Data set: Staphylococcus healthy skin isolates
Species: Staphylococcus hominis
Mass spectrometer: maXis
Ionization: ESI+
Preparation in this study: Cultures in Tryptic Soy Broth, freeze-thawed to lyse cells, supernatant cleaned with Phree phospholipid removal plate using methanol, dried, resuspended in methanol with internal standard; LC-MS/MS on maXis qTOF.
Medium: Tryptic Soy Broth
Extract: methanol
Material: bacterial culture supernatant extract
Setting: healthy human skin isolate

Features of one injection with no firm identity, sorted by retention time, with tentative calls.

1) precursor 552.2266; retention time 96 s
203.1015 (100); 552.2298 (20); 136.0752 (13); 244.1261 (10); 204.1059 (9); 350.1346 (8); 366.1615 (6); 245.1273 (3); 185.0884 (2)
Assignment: [M+H]+ of C24H33N5O10; a weak lead is CC(NC(=O)C(N)CC(=O)O)C(=O)NC(Cc1ccc(O)cc1)C(=O)N1CCCC1C(=O)NC(CO)C(=O)O or something close to it. Confidence 0.52.
Structure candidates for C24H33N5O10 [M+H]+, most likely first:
  CC(NC(=O)C(N)CC(=O)O)C(=O)NC(Cc1ccc(O)cc1)C(=O)N1CCCC1C(=O)NC(CO)C(=O)O: 0.52
  something else: 0.48
Peaks:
  552.2298 C24H34N5O10+ precursor
  203.1015 C8H15N2O4+
  136.0752 C8H10NO+

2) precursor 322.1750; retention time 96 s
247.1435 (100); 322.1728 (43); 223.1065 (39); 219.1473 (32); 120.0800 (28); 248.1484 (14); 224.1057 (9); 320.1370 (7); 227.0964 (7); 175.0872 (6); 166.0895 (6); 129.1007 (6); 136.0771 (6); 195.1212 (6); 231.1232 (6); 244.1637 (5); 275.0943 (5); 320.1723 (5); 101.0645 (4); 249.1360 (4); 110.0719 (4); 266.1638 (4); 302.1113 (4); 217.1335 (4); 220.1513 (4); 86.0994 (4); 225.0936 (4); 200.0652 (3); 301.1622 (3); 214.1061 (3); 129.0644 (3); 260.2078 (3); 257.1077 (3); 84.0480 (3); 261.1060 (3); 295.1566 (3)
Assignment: [M+H]+ of C16H23N3O4; a weak lead is Val-Phe-Gly, CC(C)C(N)C(=O)NC(Cc1ccccc1)C(=O)NCC(=O)O or something close to it. Confidence 0.63.
Structure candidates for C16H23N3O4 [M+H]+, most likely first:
  Val-Phe-Gly, CC(C)C(N)C(=O)NC(Cc1ccccc1)C(=O)NCC(=O)O: 0.63
  something else: 0.37
Peaks:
  322.1728 C16H24N3O4+ precursor
  247.1435 C14H19N2O2+ (loss of C2H5NO2)
  224.1057 C15H14NO+ (loss of CH10N2O3)
  223.1065 C11H15N2O3+ (loss of C5H9NO)
  219.1473 C13H19N2O+
  217.1335 C13H17N2O+
  175.0872 C10H11N2O+
  136.0771 C8H10NO+
  129.1007 C6H13N2O+
  120.0800 C8H10N+
  110.0719 C5H8N3+

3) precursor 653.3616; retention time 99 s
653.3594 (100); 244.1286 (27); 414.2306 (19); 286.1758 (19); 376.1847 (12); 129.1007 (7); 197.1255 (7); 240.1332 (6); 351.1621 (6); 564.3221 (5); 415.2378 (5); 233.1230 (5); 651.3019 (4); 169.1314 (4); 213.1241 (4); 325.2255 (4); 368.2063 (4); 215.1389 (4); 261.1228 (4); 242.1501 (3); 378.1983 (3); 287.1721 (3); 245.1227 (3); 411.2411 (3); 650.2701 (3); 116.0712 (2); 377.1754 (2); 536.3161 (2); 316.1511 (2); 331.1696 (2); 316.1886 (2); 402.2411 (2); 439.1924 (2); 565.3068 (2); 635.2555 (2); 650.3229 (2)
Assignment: Likely formula C29H48N8O9 ([M+H]+, ion C29H49N8O9+). A better scan would help confirm this. Confidence 0.80.
Peaks:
  653.3594 C29H49N8O9+ precursor
  565.3068 C25H41N8O7+ (loss of C4H8O2)
  536.3161 C25H42N7O6+
  242.1501 C11H20N3O3+
  240.1332 C11H18N3O3+
  215.1389 C10H19N2O3+
  213.1241 C10H17N2O3+
  116.0712 C5H10NO2+

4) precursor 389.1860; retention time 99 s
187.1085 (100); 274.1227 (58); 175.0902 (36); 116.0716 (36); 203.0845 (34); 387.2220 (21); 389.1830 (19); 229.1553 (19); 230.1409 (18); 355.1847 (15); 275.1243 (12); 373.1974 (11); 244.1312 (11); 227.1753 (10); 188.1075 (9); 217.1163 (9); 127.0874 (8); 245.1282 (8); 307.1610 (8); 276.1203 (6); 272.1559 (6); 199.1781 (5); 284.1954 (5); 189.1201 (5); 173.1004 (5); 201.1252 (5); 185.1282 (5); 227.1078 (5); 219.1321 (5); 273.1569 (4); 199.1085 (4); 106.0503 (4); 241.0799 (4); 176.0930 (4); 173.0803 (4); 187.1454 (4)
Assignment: Likely formula C16H28N4O5S ([M+H]+, ion C16H29N4O5S+). Confidence 0.79.
Structure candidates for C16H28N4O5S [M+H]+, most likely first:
  CSCCC(NC(=O)C(C)N)C(=O)NC(C)C(=O)N1CCCC1C(=O)O (in silico): 0.08
  CSCCC(N)C(=O)NC(C)C(=O)NC(C)C(=O)N1CCCC1C(=O)O (in silico): 0.03
  something else: 0.89
Peaks:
  389.1830 C16H29N4O5S+ precursor
  307.1610 C15H23N4OS+ (loss of CH6O4)
  284.1954 C14H26N3O3+
  276.1203 C15H18NO4+
  274.1227 C11H20N3O3S+
  273.1569 C11H21N4O4+
  245.1282 C14H17N2O2+
  229.1553 C11H21N2O3+
  227.1753 C12H23N2O2+
  219.1321 C9H19N2O4+
  217.1163 C9H17N2O4+
  199.1781 C11H23N2O+
  199.1085 C9H15N2O3+
  188.1075 C12H14NO+
  187.1085 C8H15N2O3+
  185.1282 C9H17N2O2+
  175.0902 C7H15N2OS+
  173.1004 C9H17OS+
  127.0874 C6H11N2O+
  116.0716 C5H10NO2+
  106.0503 C3H8NO3+

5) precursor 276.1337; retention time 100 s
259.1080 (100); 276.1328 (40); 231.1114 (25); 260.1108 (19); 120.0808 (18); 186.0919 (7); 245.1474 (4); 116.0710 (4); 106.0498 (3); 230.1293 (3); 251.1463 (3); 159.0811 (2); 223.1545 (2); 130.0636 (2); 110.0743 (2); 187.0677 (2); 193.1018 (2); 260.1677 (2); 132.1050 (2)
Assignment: [M+H]+ of C14H17N3O3; a weak lead is Cyclo(S-Phe-S-Gln), NC(=O)CCC1NC(=O)C(Cc2ccccc2)NC1=O or something close to it. Class: Carboxylic acids and derivatives. Confidence 0.62.
Structure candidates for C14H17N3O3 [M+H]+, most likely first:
  Cyclo(S-Phe-S-Gln), NC(=O)CCC1NC(=O)C(Cc2ccccc2)NC1=O: 0.62
  something else: 0.38
Peaks:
  276.1328 C14H18N3O3+ precursor
  259.1080 C14H15N2O3+ (loss of NH3)
  231.1114 C13H15N2O2+ (loss of CH3NO)
  186.0919 C12H12NO+ (loss of C2H6N2O2)
  120.0808 C8H10N+

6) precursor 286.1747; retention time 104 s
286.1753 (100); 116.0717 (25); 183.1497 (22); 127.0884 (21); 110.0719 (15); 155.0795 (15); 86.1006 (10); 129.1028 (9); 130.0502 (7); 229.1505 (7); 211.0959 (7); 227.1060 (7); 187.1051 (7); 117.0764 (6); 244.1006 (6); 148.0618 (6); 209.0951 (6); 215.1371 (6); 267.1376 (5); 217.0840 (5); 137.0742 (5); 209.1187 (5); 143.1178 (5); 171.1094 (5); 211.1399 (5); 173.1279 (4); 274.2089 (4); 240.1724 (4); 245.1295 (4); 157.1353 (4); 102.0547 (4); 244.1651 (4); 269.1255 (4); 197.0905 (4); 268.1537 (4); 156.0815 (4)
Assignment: Likely formula C13H23N3O4 ([M+H]+, ion C13H24N3O4+). A better scan would help confirm this. Confidence 0.85.
Structure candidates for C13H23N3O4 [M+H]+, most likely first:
  CC(C)CC(N)C(=O)NCC(=O)N1CCCC1C(=O)O: 0.17
  Ile-Gly-Pro, CCC(C)C(N)C(=O)NCC(=O)N1CCCC1C(=O)O: 0.09
  Gly-Leu-Pro, CC(C)CC(NC(=O)CN)C(=O)N1CCCC1C(=O)O: 0.06
  Gly-Ile-Pro, CCC(C)C(NC(=O)CN)C(=O)N1CCCC1C(=O)O: 0.04
  something else: 0.64
Peaks:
  286.1753 C13H24N3O4+ precursor
  244.1651 C11H22N3O3+ (loss of C2H2O)
  240.1724 C12H22N3O2+ (loss of CH2O2)
  215.1371 C10H19N2O3+ (loss of C3H5NO)
  211.0959 C11H15O4+ (loss of C2H9N3)
  209.1187 C12H17O3+ (loss of CH7N3O)
  197.0905 C9H13N2O3+ (loss of C4H11NO)
  183.1497 C10H19N2O+
  173.1279 C8H17N2O2+
  155.0795 C7H11N2O2+
  148.0618 C5H10NO4+
  143.1178 C7H15N2O+
  130.0502 C5H8NO3+
  129.1028 C6H13N2O+
  116.0717 C5H10NO2+
  110.0719 C5H8N3+
  102.0547 C4H8NO2+

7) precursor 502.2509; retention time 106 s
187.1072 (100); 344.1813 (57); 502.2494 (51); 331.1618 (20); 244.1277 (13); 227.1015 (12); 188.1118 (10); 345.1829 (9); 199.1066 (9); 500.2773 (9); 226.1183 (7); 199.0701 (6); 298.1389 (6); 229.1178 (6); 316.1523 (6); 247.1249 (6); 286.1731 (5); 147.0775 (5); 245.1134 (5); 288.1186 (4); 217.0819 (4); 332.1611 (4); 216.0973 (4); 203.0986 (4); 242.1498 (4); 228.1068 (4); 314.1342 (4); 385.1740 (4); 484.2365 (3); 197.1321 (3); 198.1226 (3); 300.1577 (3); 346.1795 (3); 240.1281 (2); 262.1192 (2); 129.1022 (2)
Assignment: Unknown.

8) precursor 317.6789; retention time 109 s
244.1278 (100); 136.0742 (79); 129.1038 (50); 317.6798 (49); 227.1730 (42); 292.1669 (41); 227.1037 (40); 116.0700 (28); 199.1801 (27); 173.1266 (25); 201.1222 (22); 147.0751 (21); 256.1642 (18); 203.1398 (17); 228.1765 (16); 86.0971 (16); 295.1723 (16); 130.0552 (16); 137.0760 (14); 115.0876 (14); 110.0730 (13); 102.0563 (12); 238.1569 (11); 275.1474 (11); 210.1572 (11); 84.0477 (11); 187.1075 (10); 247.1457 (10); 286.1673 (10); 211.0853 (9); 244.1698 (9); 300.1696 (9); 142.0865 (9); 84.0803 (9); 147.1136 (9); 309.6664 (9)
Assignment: Fragments with one fitting formula: 116.0700 C5H10NO2+, 115.0876 C5H11N2O+, 102.0563 C4H8NO2+, 86.0971 C5H12N+, 84.0803 C5H10N+. Possible markers: 86.0971 (leucine or isoleucine immonium).

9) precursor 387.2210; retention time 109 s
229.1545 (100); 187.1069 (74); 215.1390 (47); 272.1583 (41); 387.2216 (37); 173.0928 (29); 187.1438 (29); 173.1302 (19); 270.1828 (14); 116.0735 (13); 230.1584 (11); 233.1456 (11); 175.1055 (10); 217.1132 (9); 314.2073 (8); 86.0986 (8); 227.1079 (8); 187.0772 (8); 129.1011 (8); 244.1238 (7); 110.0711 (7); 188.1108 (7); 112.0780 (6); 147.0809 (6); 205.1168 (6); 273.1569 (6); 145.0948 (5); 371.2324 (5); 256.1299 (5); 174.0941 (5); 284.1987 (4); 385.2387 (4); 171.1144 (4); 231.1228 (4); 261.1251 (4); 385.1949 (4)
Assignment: Likely formula C17H30N4O6 ([M+H]+, ion C17H31N4O6+). Confidence 0.84.
Peaks:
  387.2216 C17H31N4O6+ precursor
  314.2073 C15H28N3O4+ (loss of C2H3NO2)
  284.1987 C14H26N3O3+
  272.1583 C12H22N3O4+
  270.1828 C13H24N3O3+
  261.1251 C14H17N2O3+
  231.1228 C11H19O5+
  229.1545 C11H21N2O3+
  227.1079 C15H15O2+
  215.1390 C10H19N2O3+
  205.1168 C8H17N2O4+
  187.1438 C9H19N2O2+
  187.1069 C8H15N2O3+
  187.0772 C12H11O2+
  175.1055 C7H15N2O3+
  173.0928 C7H13N2O3+
  171.1144 C8H15N2O2+
  147.0809 C10H11O+
  129.1011 C6H13N2O+
  110.0711 C5H8N3+

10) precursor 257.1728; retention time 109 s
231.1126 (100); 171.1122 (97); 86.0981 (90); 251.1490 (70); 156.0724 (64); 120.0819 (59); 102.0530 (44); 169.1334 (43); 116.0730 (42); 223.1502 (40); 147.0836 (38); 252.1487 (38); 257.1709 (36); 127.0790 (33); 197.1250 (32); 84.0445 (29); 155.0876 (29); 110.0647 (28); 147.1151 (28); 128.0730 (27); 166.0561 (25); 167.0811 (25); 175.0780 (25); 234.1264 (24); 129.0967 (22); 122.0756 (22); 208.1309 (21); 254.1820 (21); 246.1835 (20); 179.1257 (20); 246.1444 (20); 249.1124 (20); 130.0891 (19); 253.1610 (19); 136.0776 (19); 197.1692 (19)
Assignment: Losses from the precursor: C6H6 to 179.1257. Fragments with one fitting formula: 86.0981 C5H12N+. Possible markers: 86.0981 (leucine or isoleucine immonium).

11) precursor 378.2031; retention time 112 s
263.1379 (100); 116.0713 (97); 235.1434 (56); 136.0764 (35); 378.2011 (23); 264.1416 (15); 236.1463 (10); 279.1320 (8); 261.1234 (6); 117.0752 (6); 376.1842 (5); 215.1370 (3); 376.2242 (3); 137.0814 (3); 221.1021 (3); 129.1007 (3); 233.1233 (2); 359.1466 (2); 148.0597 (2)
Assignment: [M+H]+ of C19H27N3O5; a weak lead is Val-Tyr-Pro, CC(C)C(N)C(=O)NC(Cc1ccc(O)cc1)C(=O)N1CCCC1C(=O)O or something close to it. Class: Carboxylic acids and derivatives. Confidence 0.50.
Structure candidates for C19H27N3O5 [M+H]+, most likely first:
  Val-Tyr-Pro, CC(C)C(N)C(=O)NC(Cc1ccc(O)cc1)C(=O)N1CCCC1C(=O)O: 0.13
  Tyr-Val-Pro, CC(C)C(NC(=O)C(N)Cc1ccc(O)cc1)C(=O)N1CCCC1C(=O)O: 0.04
  something else: 0.83
Peaks:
  378.2011 C19H28N3O5+ precursor
  279.1320 C14H19N2O4+ (loss of C5H9NO)
  263.1379 C14H19N2O3+
  261.1234 C14H17N2O3+
  235.1434 C13H19N2O2+
  136.0764 C8H10NO+
  116.0713 C5H10NO2+

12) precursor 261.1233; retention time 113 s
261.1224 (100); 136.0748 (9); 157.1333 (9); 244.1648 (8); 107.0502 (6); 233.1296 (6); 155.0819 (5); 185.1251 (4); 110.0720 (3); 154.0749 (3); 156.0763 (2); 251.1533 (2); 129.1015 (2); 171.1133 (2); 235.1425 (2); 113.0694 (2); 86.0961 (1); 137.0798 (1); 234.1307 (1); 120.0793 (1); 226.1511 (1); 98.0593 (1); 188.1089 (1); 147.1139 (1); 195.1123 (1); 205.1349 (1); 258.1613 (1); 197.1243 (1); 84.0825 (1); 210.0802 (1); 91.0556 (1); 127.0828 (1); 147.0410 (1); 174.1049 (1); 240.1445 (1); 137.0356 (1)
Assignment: [M+H]+ of C14H16N2O3; probably cyclo(tyrosyl-prolyl), O=C1NC(Cc2ccc(O)cc2)C(=O)N2CCCC12 or a near isomer. Confidence 0.89.
Structure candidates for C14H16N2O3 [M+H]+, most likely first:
  cyclo(tyrosyl-prolyl), O=C1NC(Cc2ccc(O)cc2)C(=O)N2CCCC12: 0.45
  O=C1NC2CCCN(C2=O)C1Cc1ccc(O)cc1: 0.05
  something else: 0.50
Peaks:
  261.1224 C14H17N2O3+ precursor
  233.1296 C13H17N2O2+ (loss of CO)
  205.1349 C12H17N2O+ (loss of C2O2)
  195.1123 C10H15N2O2+ (loss of C4H2O)
  188.1089 C12H14NO+ (loss of C2H3NO2)
  155.0819 C7H11N2O2+
  137.0356 C6H5N2O2+
  136.0748 C8H10NO+
  129.1015 C6H13N2O+
  120.0793 C8H10N+
  113.0694 C5H9N2O+
  107.0502 C7H7O+
  98.0593 C5H8NO+
  91.0556 C7H7+
  86.0961 C5H12N+
  84.0825 C5H10N+

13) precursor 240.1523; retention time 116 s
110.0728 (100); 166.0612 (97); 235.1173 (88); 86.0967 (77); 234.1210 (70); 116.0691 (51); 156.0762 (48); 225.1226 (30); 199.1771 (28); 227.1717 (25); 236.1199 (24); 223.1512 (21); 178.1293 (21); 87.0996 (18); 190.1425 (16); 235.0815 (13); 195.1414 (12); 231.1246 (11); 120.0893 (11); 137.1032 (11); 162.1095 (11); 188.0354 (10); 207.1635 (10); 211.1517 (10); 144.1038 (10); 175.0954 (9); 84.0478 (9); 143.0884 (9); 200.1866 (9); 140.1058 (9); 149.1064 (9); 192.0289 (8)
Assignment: Fragments with one fitting formula: 86.0967 C5H12N+. Possible markers: 86.0967 (leucine or isoleucine immonium).

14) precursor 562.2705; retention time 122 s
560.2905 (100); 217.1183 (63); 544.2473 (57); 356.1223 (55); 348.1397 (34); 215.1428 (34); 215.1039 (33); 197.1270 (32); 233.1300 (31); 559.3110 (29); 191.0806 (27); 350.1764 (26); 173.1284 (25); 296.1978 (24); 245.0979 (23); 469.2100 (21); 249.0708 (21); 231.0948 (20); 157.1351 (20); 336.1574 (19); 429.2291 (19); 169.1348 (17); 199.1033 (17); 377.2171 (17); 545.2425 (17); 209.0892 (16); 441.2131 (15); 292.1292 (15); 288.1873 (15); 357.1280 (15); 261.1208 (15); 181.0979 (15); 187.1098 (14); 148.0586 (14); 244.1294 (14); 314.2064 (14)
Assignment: Losses from the precursor: NH3 to 545.2425. Fragments with one fitting formula: 157.1351 C8H17N2O+.

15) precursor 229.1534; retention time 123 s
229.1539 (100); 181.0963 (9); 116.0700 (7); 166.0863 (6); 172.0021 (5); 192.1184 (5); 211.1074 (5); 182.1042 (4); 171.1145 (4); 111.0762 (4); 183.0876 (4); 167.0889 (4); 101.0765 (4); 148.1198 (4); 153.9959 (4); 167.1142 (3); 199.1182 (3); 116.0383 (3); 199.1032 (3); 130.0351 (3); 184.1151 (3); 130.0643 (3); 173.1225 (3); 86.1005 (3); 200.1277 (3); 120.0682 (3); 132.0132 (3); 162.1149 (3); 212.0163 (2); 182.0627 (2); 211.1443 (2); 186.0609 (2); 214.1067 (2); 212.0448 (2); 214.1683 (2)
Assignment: Composition C11H21N2O3+; not identified further. A better scan would help confirm this.
